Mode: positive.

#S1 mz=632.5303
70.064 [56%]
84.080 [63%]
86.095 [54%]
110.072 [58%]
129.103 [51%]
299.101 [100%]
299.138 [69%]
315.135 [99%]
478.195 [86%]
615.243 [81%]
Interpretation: Low-mass fragments fit 129.103 C6H13N2O+, 86.095 C5H12N+, 84.080 C5H10N+, 70.064 C4H8N+. Often a marker: 86.095 (leucine or isoleucine immonium), 84.080 (lysine or pipecolate immonium), 70.064 (proline immonium); isomers are possible. No formula scored well. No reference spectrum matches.

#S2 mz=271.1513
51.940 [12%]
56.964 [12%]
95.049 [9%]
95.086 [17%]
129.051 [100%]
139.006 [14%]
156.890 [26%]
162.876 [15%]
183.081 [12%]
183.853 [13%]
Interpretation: Low-mass fragments fit 95.086 C7H11+. No formula scored well. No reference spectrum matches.

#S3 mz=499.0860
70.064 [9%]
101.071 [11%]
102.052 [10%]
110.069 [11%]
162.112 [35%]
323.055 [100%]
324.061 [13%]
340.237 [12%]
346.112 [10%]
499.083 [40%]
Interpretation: Mass differences fit C6H8O6 to 323.055. Low-mass fragments fit 101.071 C4H9N2O+, 70.064 C4H8N+. No formula scored well. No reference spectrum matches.

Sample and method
Species: Homo sapiens
Instrument: 6545 Q-TOF LC/MS
Project: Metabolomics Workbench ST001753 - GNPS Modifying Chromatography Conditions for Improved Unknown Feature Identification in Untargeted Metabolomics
Tags: GNPS
